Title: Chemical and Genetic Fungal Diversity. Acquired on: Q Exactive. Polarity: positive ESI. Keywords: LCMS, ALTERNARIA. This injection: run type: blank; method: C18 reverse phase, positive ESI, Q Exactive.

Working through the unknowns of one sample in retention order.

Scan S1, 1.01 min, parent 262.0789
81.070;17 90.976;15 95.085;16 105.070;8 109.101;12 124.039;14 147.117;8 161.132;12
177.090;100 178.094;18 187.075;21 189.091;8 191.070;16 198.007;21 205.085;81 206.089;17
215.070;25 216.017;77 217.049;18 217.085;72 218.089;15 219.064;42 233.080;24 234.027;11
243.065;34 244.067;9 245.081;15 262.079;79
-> Best ion formula, uncertain: C14H13O5+. What was isolated is the M+1 isotope of that ion.

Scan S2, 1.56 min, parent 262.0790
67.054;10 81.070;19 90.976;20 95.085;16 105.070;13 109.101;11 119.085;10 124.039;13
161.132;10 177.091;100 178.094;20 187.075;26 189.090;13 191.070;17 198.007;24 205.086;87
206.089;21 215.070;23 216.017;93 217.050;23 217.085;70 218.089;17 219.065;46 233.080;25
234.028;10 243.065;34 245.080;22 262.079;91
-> By mass alone: 124.039 C6H6NO2+, 81.070 C6H9+, 67.054 C5H7+.

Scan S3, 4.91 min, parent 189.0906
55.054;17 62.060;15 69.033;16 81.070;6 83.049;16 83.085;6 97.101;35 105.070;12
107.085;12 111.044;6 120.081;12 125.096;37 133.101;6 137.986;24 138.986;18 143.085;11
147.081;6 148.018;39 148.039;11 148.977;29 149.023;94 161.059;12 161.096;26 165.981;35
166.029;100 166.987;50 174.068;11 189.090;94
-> Mass differences fit CO to 161.096, C2H4 to 161.059, CH2O2 to 143.085. By mass alone: 143.085 C11H11+, 133.101 C10H13+, 125.096 C8H13O+, 120.081 C8H10N+, 111.044 C6H7O2+, 107.085 C8H11+, 105.070 C8H9+, 83.085 C6H11+, 83.049 C5H7O+, 81.070 C6H9+, 69.033 C4H5O+, 55.054 C4H7+.

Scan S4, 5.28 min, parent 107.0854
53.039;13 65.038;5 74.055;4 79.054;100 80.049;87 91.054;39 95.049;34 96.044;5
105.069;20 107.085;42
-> Best ion formula, uncertain: C8H11+.
Fragment ions: 53.039 C4H5+ loss of C4H6 | 65.038 C5H5+ loss of C3H6 | 79.054 C6H7+ loss of C2H4 | 91.054 C7H7+ loss of CH4 | 107.085 precursor

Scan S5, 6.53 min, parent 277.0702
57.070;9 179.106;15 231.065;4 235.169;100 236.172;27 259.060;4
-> Best ion formula, uncertain: C14H13O6+. The call may need more than this one scan. Some main peaks are unassigned, so the spectrum may be mixed.

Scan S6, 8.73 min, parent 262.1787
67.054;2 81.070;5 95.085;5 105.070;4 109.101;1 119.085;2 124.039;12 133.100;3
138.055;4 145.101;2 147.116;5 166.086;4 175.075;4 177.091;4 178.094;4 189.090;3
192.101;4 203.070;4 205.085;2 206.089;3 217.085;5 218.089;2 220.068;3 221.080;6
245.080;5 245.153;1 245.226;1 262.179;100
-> Ion C16H24NO2+, likely [M+H]+ of C16H23NO2; structure open.
Chance of each structure for C16H23NO2 [M+H]+: deoxy-PF1140, CC1CC(C)C2c3c(ccnc3O)OC(C)C2(C)C1 (11%) | C=CC1(C)CC(C)CC(C)C1c1c(O)cc[nH]c1=O (6%) | something else (83%)
Fragment ions: 67.054 C5H7+ | 81.070 C6H9+ | 95.085 C7H11+ | 105.070 C8H9+ | 109.101 C8H13+ | 119.085 C9H11+ | 124.039 C6H6NO2+ | 133.100 C10H13+ | 138.055 C7H8NO2+ | 145.101 C11H13+ | 147.116 C11H15+ | 166.086 C9H12NO2+ loss of C7H12 | 175.075 C11H11O2+ loss of C5H13N | 177.091 C11H13O2+ loss of C5H11N | 189.090 C12H13O2+ loss of C4H11N | 192.101 C11H14NO2+ loss of C5H10 | 245.153 C16H21O2+ loss of NH3 | 262.179 precursor

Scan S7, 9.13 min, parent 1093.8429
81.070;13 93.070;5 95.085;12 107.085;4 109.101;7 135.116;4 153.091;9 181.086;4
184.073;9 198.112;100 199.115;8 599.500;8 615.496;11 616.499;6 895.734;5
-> By mass alone: 153.091 C9H13O2+, 109.101 C8H13+, 95.085 C7H11+, 93.070 C7H9+, 81.070 C6H9+.

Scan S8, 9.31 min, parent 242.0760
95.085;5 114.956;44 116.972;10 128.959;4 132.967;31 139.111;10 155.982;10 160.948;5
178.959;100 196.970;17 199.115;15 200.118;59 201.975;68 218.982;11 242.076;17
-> Unassigned.

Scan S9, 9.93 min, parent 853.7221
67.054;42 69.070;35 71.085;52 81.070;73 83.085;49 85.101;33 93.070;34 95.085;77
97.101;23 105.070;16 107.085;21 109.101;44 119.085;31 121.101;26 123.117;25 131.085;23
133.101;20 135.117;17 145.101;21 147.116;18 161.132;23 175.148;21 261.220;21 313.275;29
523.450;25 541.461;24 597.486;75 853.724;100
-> By mass alone: 161.132 C12H17+, 147.116 C11H15+, 145.101 C11H13+, 135.117 C10H15+, 133.101 C10H13+, 131.085 C10H11+, 123.117 C9H15+, 121.101 C9H13+, 119.085 C9H11+, 109.101 C8H13+, 107.085 C8H11+, 105.070 C8H9+, 97.101 C7H13+, 95.085 C7H11+, 93.070 C7H9+, 85.101 C6H13+, 83.085 C6H11+, 81.070 C6H9+, 71.085 C5H11+, 69.070 C5H9+, 67.054 C5H7+.

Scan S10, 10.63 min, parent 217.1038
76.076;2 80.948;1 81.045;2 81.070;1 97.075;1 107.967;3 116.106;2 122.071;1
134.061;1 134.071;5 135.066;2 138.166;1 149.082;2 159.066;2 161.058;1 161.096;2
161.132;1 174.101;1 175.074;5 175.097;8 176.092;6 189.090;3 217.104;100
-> By mass alone: 135.066 C6H7N4+, 134.071 C7H8N3+, 122.071 C6H8N3+, 97.075 C5H9N2+, 81.070 C6H9+.

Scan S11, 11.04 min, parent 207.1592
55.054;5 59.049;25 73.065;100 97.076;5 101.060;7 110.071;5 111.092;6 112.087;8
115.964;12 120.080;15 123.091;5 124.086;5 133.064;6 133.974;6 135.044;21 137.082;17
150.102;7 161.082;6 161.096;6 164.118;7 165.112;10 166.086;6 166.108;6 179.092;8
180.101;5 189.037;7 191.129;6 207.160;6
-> By mass alone: 164.118 C9H14N3+, 150.102 C8H12N3+, 137.082 C6H9N4+, 124.086 C6H10N3+, 123.091 C7H11N2+, 120.080 C8H10N+, 112.087 C5H10N3+, 111.092 C6H11N2+, 110.071 C5H8N3+, 97.076 C5H9N2+, 73.065 C4H9O+, 59.049 C3H7O+. Commonly read as 120.080 (phenylalanine immonium), though other structures fit.

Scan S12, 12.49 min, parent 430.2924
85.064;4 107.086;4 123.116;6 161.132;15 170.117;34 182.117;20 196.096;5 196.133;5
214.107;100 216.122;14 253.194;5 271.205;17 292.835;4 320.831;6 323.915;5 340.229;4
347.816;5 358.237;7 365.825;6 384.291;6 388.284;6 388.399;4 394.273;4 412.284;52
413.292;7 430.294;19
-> Likely CCC(C)c1c(O)c(C(=O)C2C3C(C)CC(C)CC3C=CC2C2(C)OC2C)c(O)n1C or a close isomer (C26H39NO4, [M+H]+).
Chance of each structure for C26H39NO4 [M+H]+: CCC(C)c1c(O)c(C(=O)C2C3C(C)CC(C)CC3C=CC2C2(C)OC2C)c(O)n1C (35%) | C=C(C(C)O)C1C=CC2CC(C)CC(C)C2C1C(O)=C1C(=O)C(C(C)CC)N(C)C1=O (6%) | CC1=CC2CC(C)CC(C)C2C(C(=O)C2=C(O)C(C(C)C)N(C)C2=O)C1C1(C)OC1C (5%) | CC(C)CC1C(=O)C(=C(O)C2C3C(C)CC(C)CC3C=CC2C2(C)OC2C)C(=O)N1C (3%) | something else (51%)
Fragment ions: 85.064 C5H9O+ | 107.086 C8H11+ | 123.116 C9H15+ | 161.132 C12H17+ | 170.117 C9H16NO2+ | 182.117 C10H16NO2+ | 196.096 C10H14NO3+ | 196.133 C11H18NO2+ | 214.107 C10H16NO4+ | 216.122 C10H18NO4+ | 253.194 C19H25+ | 271.205 C19H27O+ | 358.237 C22H32NO3+ loss of C4H8O | 388.284 C24H38NO3+ loss of C2H2O | 394.273 C26H36NO2+ loss of 2 H2O | 412.284 C26H38NO3+ loss of H2O | 430.294 precursor
